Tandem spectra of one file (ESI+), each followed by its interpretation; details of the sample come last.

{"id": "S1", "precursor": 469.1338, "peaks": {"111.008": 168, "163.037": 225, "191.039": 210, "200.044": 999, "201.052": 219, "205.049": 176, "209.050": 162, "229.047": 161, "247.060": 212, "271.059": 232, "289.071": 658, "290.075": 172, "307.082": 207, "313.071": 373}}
Ion C21H25O12+, likely [M+H]+ of C21H24O12; structure open. Observed at 0.5 min.

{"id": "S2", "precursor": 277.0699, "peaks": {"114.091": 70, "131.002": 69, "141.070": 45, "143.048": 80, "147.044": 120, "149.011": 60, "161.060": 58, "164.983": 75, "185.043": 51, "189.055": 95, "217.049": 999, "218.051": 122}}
Losses from the precursor: C2H4O2 to 217.049. By mass alone: 114.091 C6H12NO+. Observed at 1.1 min.

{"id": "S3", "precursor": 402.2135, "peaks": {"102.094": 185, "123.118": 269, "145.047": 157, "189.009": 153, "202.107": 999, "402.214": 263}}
Ion C19H32NO8+, likely [M+H]+ of C19H31NO8; structure open. This scan alone may not settle the call. Observed at 2.4 min.
Fragment ions: 202.107 C9H16NO4+; 402.214 precursor
Structure candidates for C19H31NO8 [M+H]+, most likely first: 0.16 CC1(C)CC(OC(=O)CCC(=O)O)CC(C)(C)N1CCOC(=O)CCC(=O)O (in silico); 0.84 other

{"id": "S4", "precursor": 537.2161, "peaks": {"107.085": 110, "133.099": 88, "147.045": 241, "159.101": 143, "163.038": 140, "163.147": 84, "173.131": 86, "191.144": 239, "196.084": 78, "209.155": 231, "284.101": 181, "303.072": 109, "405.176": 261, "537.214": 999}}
By mass alone: 159.101 C8H15O3+, 107.085 C8H11+. Observed at 2.6 min.

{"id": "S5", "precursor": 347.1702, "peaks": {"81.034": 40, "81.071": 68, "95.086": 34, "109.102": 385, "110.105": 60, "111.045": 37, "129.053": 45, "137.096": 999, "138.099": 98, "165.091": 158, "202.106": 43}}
Best ion formula, uncertain: C16H27O8+. Another ion of the same compound would help confirm this. Observed at 3.3 min.
Fragment ions: 81.034 C5H5O+; 109.102 C8H13+; 137.096 C9H13O+; 165.091 C10H13O2+

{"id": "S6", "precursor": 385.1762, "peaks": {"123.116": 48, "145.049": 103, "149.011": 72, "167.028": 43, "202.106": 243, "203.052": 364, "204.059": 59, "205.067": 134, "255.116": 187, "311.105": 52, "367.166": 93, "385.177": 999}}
Losses from the precursor: H2O to 367.166. By mass alone: 145.049 C6H9O4+. Observed at 4.0 min.

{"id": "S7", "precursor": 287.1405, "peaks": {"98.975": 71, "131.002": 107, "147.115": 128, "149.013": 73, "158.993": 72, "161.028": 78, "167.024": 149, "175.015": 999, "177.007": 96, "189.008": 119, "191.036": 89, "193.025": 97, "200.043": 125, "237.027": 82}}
Best ion formula, uncertain: C14H24O4P+. Observed at 4.8 min.
Fragment ions: 175.015 C6H8O4P+
Structure candidates for C14H23O4P [M+H]+, most likely first: 0.14 dibutyl phenyl phosphate, CCCCOP(=O)(OCCCC)Oc1ccccc1; 0.86 other

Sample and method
Source given for the study: food metagenome
Instrument: maXis
Study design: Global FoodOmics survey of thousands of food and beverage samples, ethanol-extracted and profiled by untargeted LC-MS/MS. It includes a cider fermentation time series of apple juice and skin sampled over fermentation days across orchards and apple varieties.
Run details: method: C18 reverse phase, positive ESI, maXis Impact HD; material: supernatant from fermenting juice; time: day 3 of fermentation; strain: apple variety Fuji; extract: methanol; latitude and longitude as deposited: 33.07 N, 116.59 W
Title: GFOP - Food - Plate1-26;28
